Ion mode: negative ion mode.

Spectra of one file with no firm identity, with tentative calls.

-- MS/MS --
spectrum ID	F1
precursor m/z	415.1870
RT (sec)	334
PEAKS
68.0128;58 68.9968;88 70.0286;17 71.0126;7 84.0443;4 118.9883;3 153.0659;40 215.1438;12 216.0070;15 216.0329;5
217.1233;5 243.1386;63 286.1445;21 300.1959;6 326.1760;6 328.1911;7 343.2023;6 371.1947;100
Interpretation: Composition C22H27N2O6-; not identified further.

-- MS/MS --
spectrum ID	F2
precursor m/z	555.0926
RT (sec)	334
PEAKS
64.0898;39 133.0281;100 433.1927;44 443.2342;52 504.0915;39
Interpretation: Composition C30H19O11-; not identified further. A better scan would help confirm this. Much of the strong signal is not assigned to this ion.

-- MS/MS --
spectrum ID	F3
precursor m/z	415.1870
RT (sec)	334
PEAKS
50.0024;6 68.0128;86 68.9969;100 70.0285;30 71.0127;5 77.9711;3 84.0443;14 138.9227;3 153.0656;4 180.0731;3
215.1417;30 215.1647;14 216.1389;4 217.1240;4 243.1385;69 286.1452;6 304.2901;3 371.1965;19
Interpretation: Tentative composition C22H27N2O6-.

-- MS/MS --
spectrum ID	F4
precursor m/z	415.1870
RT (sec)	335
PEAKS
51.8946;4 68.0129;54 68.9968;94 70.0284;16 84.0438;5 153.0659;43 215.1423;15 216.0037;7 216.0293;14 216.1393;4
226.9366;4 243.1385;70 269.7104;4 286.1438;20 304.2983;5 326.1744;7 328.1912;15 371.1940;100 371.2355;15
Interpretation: Composition C22H27N2O6-; not identified further.

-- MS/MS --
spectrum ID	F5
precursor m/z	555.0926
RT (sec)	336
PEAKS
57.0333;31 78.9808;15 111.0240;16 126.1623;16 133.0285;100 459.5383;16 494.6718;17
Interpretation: Composition C30H19O11-; not identified further. A better scan would help confirm this.

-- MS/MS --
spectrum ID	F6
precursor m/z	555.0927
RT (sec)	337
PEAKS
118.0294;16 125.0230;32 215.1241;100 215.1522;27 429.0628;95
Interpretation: Composition C30H19O11-; not identified further. A better scan would help confirm this. Much of the strong signal is not assigned to this ion.

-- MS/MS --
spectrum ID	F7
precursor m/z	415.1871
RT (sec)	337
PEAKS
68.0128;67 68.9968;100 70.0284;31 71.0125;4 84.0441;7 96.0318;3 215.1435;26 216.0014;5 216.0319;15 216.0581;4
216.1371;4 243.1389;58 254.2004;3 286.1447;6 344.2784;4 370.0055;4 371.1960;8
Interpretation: Tentative composition C22H27N2O6-.

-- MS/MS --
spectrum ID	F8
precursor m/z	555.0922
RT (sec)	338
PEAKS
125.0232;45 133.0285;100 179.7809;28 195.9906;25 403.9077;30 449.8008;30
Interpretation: Composition C30H19O11-; not identified further. A better scan would help confirm this.

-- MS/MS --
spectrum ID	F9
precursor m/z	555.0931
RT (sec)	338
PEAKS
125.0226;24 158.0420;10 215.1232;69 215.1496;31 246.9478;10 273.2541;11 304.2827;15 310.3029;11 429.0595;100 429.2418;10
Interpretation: Composition C30H19O11-; not identified further. A better scan would help confirm this. Much of the strong signal is not assigned to this ion.

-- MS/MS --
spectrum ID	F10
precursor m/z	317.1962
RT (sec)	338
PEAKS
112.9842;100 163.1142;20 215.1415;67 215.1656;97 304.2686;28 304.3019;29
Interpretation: Composition C16H29O6-; not identified further. Much of the strong signal is not assigned to this ion.

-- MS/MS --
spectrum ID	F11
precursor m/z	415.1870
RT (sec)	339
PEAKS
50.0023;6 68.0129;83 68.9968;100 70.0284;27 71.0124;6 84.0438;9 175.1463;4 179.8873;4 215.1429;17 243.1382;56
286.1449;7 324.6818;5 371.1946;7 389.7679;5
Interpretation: Tentative composition C22H27N2O6-.

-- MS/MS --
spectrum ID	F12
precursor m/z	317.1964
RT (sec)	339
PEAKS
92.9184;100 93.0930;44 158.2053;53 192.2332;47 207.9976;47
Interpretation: Tentative composition C16H29O6-. A better scan would help confirm this. Much of the strong signal is not assigned to this ion.

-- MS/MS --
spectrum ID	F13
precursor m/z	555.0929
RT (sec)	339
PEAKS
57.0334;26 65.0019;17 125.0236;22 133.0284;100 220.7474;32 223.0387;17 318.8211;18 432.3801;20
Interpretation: Composition C30H19O11-; not identified further.

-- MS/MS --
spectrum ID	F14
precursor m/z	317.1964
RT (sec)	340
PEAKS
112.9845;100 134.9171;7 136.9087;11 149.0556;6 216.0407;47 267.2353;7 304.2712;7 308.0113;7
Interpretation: Tentative composition C16H29O6-. A better scan would help confirm this. Much of the strong signal is not assigned to this ion.

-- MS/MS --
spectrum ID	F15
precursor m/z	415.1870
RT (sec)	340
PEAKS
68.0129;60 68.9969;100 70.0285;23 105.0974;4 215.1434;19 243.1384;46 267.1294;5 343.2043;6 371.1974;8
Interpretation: Tentative composition C22H27N2O6-.
